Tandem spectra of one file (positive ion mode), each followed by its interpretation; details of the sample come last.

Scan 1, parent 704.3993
TRACE (≤ 10 %): [120.0810 [C8H10N+]	389.1842	407.1929	419.2288	502.2600	539.3141	591.3201]
MINOR (10–30 %): [86.0976 [C5H12N+]	185.0888	306.1435	318.1859	573.3003	668.3770 [C34H50N7O7+ loss of 2 H2O]	676.3988 [C33H54N7O8+ loss of CO]	687.3953]
MAJOR (30–70 %): [221.1274 [C12H17N2O2+]	686.3911 [C34H52N7O8+ loss of H2O]]
DOMINANT (> 70 %): [704.4023 [precursor]]
Annotation?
C34H54N7O9+; most likely C34H53N7O9 as [M+H]+. No structure assigned. Estimated probability 0.85. Eluted at 4.5 min.

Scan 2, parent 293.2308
TRACE (≤ 10 %): [99.0788 [C6H11O+]	158.9281	177.0897	177.1466 [C9H21O3+]	206.9854	215.0065	221.0594	233.1662	245.0975	276.2639	277.1452]
MINOR (10–30 %): [178.1447	190.0755	211.1210	277.1812	293.2311 [precursor]]
MAJOR (30–70 %): [175.1309 [C9H19O3+]]
DOMINANT (> 70 %): [117.0910 [C6H13O2+]]
Identity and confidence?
C15H33O5+; most likely C15H32O5 as [M+H]+. No structure assigned. Likely class: Organooxygen compounds. A better scan would help confirm this. Estimated probability 0.91. Eluted at 4.6 min.
Candidates for C15H32O5 [M+H]+, with the chance of each: CC(O)COC(C)COC(C)COC(C)COC(C)C: 13% | CC(C)OC(C)COC(C)COC(C)COC(C)CO: 3% | not listed: 84%

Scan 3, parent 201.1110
MINOR (10–30 %): [95.0485 [C6H7O+]	113.0638	127.0490	130.9422	146.9594	159.0542	174.0852	177.9795	178.0867	187.0976 [C9H15O4+ loss of CH2]	189.0879	193.0882	198.0023]
MAJOR (30–70 %): [127.0779	155.0685 [C8H11O3+ loss of C2H6O]	173.0788 [C8H13O4+ loss of C2H4]]
DOMINANT (> 70 %): [141.0920 [C8H13O2+ loss of C2H4O2]	169.0848 [C9H13O3+ loss of CH4O]]
What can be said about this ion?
Best ion formula, uncertain: C10H17O4+. Estimated probability 0.55. Eluted at 4.6 min.

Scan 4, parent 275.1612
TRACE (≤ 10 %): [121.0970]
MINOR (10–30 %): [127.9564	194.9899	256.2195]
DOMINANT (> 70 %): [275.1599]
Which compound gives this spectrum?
Ion formula C15H24NaO3+; adduct and structure open. This ion alone may not settle the call. Eluted at 4.6 min.

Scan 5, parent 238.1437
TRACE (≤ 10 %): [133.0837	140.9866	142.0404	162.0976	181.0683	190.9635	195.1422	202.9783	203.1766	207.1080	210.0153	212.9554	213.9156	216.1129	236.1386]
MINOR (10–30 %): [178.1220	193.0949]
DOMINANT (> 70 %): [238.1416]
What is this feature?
Ion formula C13H20NO3+; adduct and structure open. A better scan would help confirm this. Eluted at 4.7 min.

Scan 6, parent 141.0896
TRACE (≤ 10 %): [83.0490 [C5H7O+ loss of C3H6O]	109.0451	110.0685	131.9754]
MINOR (10–30 %): [79.0573]
MAJOR (30–70 %): [109.0643 [C7H9O+ loss of CH4O]]
DOMINANT (> 70 %): [81.0705 [C6H9+ loss of C2H4O2]	141.0895 [precursor]]
Identity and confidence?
Best ion formula, uncertain: C8H13O2+. A better scan would help confirm this. Estimated probability 0.82. Eluted at 4.6 min.
Candidates for C8H12O2 [M+H]+, with the chance of each: methyl (E)-3-[(1R,2S)-2-methylcyclopropyl]prop-2-enoate, COC(=O)C=CC1CC1C: 7% | C=C1CC(C(=O)OC)C1C: 4% | methyl cyclohexene-1-carboxylate, COC(=O)C1=CCCCC1: 4% | not listed: 85%

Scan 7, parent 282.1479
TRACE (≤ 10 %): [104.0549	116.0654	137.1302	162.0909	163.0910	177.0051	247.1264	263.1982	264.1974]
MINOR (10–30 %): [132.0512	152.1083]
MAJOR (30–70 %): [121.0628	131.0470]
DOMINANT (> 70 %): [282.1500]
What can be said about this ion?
Best ion formula, uncertain: C18H20NO2+. A better scan would help confirm this. Eluted at 4.5 min.

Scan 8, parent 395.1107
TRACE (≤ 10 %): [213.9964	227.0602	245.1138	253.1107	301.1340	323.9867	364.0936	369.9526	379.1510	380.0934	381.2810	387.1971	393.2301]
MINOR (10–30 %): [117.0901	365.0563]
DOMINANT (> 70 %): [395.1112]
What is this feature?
Best ion formula, uncertain: C20H20NaO7+. A better scan would help confirm this. Eluted at 4.5 min.

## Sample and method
Sample origin: Citrus sinensis
Acquired on: maXis 4G
Sample metadata: material: leaf; extract: ethanol (100%)
Dataset: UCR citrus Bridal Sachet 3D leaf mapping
